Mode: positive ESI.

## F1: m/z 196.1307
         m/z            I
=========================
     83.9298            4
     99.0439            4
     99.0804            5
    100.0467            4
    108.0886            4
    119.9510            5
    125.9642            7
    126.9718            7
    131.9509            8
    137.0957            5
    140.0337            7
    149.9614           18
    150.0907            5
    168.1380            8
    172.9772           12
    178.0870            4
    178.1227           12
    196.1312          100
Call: The ion is C9H19NNaO2+. Another ion of the same compound would help confirm this. RT = 4.2 min

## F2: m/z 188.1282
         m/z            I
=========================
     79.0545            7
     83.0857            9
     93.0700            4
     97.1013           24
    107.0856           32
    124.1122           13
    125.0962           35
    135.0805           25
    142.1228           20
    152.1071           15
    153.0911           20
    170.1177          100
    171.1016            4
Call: Tentatively 9-amino-9-oxononanoic acid, NC(=O)CCCCCCCC(=O)O (C9H17NO3, [M+H]+). Likely class: Fatty Acyls. RT = 4.1 min.
Peak formulas, by exact mass: 79.0545 = C6H7+; 83.0857 = C6H11+; 93.0700 = C7H9+ (loss of C2H9NO3); 97.1013 = C7H13+ (loss of C2H5NO3); 107.0856 = C8H11+ (loss of CH7NO3); 124.1122 = C8H14N+ (loss of CH2O2 + H2O); 125.0962 = C8H13O+ (loss of CH5NO2); 135.0805 = C9H11O+ (loss of 2 H2O + NH3); 142.1228 = C8H16NO+ (loss of CH2O2); 152.1071 = C9H14NO+ (loss of 2 H2O); 153.0911 = C9H13O2+ (loss of H2O + NH3); 170.1177 = C9H16NO2+ (loss of H2O); 171.1016 = C9H15O3+ (loss of NH3)
Candidates for C9H17NO3 [M+H]+, with the chance of each: 9-amino-9-oxononanoic acid, NC(=O)CCCCCCCC(=O)O 0.53; 8-amino-7-oxononanoic acid, CC(N)C(=O)CCCCCC(=O)O 0.07; 8-amino-2-methyl-8-oxooctanoic acid, CC(CCCCCC(N)=O)C(=O)O 0.05; none of these 0.35

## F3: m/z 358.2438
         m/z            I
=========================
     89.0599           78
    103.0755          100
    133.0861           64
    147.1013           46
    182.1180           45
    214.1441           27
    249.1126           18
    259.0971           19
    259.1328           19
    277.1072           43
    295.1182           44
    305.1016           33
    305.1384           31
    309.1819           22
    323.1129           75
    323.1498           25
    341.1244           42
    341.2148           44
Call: The ion is C15H36NO8+. Much of the strong signal is not assigned to this ion. RT = 4.0 min

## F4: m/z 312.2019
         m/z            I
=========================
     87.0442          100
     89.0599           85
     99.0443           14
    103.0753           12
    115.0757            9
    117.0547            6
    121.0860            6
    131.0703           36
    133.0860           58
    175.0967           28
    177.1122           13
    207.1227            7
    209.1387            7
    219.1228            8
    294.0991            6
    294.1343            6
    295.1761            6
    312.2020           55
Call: Ion C13H30NO7+, likely [M+NH4]+ of C13H26O7; structure open. RT = 4.0 min.
Peak formulas, by exact mass: 87.0442 = C4H7O2+; 89.0599 = C4H9O2+; 99.0443 = C5H7O2+; 103.0753 = C5H11O2+; 115.0757 = C6H11O2+; 117.0547 = C5H9O3+; 121.0860 = C5H13O3+; 131.0703 = C6H11O3+; 133.0860 = C6H13O3+; 177.1122 = C8H17O4+; 207.1227 = C9H19O5+; 209.1387 = C9H21O5+; 219.1228 = C10H19O5+ (loss of C3H11NO2); 295.1761 = C13H27O7+ (loss of NH3); 312.2020 = precursor
Candidates for C13H26O7 [M+NH4]+, with the chance of each: COCCOCCOCCOCCOCCC(=O)OC 0.29; OCCOCCOCCOCCOCCOCC1CO1 0.04; COCCOCCOCCOCCOCCOCC=O 0.04; none of these 0.63

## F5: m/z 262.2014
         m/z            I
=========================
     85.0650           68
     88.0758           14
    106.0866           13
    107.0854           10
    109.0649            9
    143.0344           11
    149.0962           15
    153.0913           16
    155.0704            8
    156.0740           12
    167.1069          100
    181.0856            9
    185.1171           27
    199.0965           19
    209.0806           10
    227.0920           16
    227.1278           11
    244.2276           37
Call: Ion C13H28NO4+, likely [M+NH4]+ of C13H24O4; structure open. RT = 4.2 min.
Peak formulas, by exact mass: 85.0650 = C5H9O+; 107.0854 = C8H11+; 109.0649 = C7H9O+; 149.0962 = C10H13O+; 167.1069 = C10H15O2+ (loss of C3H13NO2); 185.1171 = C10H17O3+ (loss of C3H11NO)

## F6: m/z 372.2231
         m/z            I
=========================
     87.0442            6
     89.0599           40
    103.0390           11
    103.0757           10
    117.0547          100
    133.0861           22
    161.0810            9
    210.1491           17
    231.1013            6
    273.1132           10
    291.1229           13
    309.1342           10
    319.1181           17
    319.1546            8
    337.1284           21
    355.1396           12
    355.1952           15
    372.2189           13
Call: [M+NH4]+ of C15H30O9; a weak lead is COC(=O)COCCOCCOCCOCCOCCOCCO or something close to it. Likely class: Carboxylic acids and derivatives. RT = 4.2 min.
Peak formulas, by exact mass: 87.0442 = C4H7O2+; 89.0599 = C4H9O2+; 103.0390 = C4H7O3+; 103.0757 = C5H11O2+; 117.0547 = C5H9O3+; 133.0861 = C6H13O3+; 161.0810 = C7H13O4+; 210.1491 = C12H20NO2+; 355.1952 = C15H31O9+ (loss of NH3); 372.2189 = precursor
Candidates for C15H30O9 [M+NH4]+, with the chance of each: COC(=O)COCCOCCOCCOCCOCCOCCO 0.17; O=C(O)CCOCCOCCOCCOCCOCCOCCO 0.04; none of these 0.79

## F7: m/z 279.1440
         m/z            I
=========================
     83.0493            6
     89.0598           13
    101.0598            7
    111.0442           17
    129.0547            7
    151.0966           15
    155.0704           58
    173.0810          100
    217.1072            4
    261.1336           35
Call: [M+H]+ of C12H22O7; a weak lead is O=C(CCCCC(=O)OCCOCCO)OCCO or something close to it. Likely class: Fatty Acyls. RT = 4.0 min.
Peak formulas, by exact mass: 83.0493 = C5H7O+; 89.0598 = C4H9O2+; 101.0598 = C5H9O2+; 111.0442 = C6H7O2+; 129.0547 = C6H9O3+; 151.0966 = C6H15O4+; 173.0810 = C8H13O4+; 217.1072 = C10H17O5+ (loss of C2H6O2); 261.1336 = C12H21O6+ (loss of H2O)
Candidates for C12H22O7 [M+H]+, with the chance of each: O=C(CCCCC(=O)OCCOCCO)OCCO 0.27; 6-[2-[2-(2-hydroxyethoxy)ethoxy]ethoxy]-6-oxohexanoic acid, O=C(O)CCCCC(=O)OCCOCCOCCO 0.03; none of these 0.70

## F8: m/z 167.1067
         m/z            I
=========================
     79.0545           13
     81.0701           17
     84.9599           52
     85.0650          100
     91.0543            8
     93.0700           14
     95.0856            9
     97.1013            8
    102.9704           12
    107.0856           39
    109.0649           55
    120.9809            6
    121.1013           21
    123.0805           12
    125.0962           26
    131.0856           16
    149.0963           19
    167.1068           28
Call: Ion C10H15O2+, likely [M+H]+ of C10H14O2; structure open. RT = 4.3 min.
Peak formulas, by exact mass: 79.0545 = C6H7+ (loss of C4H8O2); 81.0701 = C6H9+ (loss of C4H6O2); 85.0650 = C5H9O+ (loss of C5H6O); 91.0543 = C7H7+ (loss of C3H8O2); 93.0700 = C7H9+ (loss of C3H6O2); 95.0856 = C7H11+ (loss of C3H4O2); 97.1013 = C7H13+ (loss of C3H2O2); 107.0856 = C8H11+ (loss of C2H4O2); 109.0649 = C7H9O+ (loss of C3H6O); 121.1013 = C9H13+ (loss of CH2O2); 123.0805 = C8H11O+ (loss of C2H4O); 125.0962 = C8H13O+ (loss of C2H2O); 131.0856 = C10H11+ (loss of 2 H2O); 149.0963 = C10H13O+ (loss of H2O); 167.1068 = precursor

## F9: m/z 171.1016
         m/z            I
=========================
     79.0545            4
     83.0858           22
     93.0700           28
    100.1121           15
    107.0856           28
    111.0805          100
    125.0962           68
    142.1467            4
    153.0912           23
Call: Ion C9H15O3+, likely [M+H]+ of C9H14O3; structure open. Likely class: Lactones. RT = 4.3 min.
Peak formulas, by exact mass: 79.0545 = C6H7+ (loss of C3H8O3); 83.0858 = C6H11+ (loss of C3H4O3); 93.0700 = C7H9+ (loss of C2H6O3); 107.0856 = C8H11+ (loss of CH2O2 + H2O); 111.0805 = C7H11O+ (loss of C2H4O2); 125.0962 = C8H13O+ (loss of CH2O2); 153.0912 = C9H13O2+ (loss of H2O)

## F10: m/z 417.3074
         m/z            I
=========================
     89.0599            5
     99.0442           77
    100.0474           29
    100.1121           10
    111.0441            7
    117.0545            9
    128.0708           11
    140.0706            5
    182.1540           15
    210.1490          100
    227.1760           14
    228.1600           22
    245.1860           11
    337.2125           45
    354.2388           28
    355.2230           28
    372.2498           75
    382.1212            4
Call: Tentative composition C20H41N4O5+. A better scan would help confirm this. RT = 4.0 min.
Peak formulas, by exact mass: 99.0442 = C5H7O2+; 100.1121 = C6H14N+; 111.0441 = C6H7O2+; 117.0545 = C5H9O3+; 128.0708 = C6H10NO2+; 140.0706 = C7H10NO2+; 182.1540 = C11H20NO+; 210.1490 = C12H20NO2+; 227.1760 = C12H23N2O2+; 228.1600 = C12H22NO3+; 245.1860 = C12H25N2O3+; 354.2388 = C18H32N3O4+ (loss of C2H9NO); 372.2498 = C18H34N3O5+ (loss of C2H7N)

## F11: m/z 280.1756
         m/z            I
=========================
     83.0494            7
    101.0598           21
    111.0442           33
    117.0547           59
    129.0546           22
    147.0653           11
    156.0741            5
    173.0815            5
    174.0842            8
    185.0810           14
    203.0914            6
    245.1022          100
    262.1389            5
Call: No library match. Formula: undetermined. Low-mass fragments fit 117.0547 C5H9O3+. RT = 4.1 min

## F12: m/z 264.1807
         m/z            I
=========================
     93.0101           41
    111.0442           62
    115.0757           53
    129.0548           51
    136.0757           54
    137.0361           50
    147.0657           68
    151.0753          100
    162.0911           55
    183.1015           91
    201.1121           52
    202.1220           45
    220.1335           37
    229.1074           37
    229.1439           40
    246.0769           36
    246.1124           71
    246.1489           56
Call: The ion is C12H26NO5+. A better scan would help confirm this. RT = 4.3 min.
Peak formulas, by exact mass: 111.0442 = C6H7O2+; 115.0757 = C6H11O2+; 129.0548 = C6H9O3+; 147.0657 = C6H11O4+; 151.0753 = C9H11O2+; 162.0911 = C10H12NO+; 183.1015 = C10H15O3+ (loss of C2H11NO2); 201.1121 = C10H17O4+ (loss of C2H9NO); 229.1439 = C12H21O4+ (loss of H2O + NH3)

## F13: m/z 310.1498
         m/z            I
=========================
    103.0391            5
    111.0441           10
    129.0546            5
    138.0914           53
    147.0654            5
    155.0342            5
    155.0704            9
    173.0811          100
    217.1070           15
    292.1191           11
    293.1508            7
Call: Tentative composition C12H24NO8+. RT = 4.2 min.
Peak formulas, by exact mass: 103.0391 = C4H7O3+; 111.0441 = C6H7O2+; 129.0546 = C6H9O3+; 138.0914 = C8H12NO+; 147.0654 = C6H11O4+; 155.0342 = C7H7O4+; 155.0704 = C8H11O3+; 173.0811 = C8H13O4+; 217.1070 = C10H17O5+ (loss of C2H7NO3)

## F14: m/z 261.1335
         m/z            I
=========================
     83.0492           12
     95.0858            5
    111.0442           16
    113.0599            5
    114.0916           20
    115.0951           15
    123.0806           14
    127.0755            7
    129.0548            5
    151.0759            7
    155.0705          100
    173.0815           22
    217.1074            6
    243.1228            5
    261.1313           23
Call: Probably not a sample metabolite as such: magnesium adduct ion, MgC12H19N3O2+. RT = 3.9 min

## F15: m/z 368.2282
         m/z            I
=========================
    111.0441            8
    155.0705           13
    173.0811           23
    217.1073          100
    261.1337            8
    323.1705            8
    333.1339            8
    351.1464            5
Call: The ion is C16H34NO8+. Much of the strong signal is not assigned to this ion. RT = 4.3 min

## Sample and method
Source given for the study: environmental samples
MS platform: Q Exactive
Setting: coral reef
Material: reef water dissolved organic matter
Data set: Moorea2021 Diel PearlJam Recharge
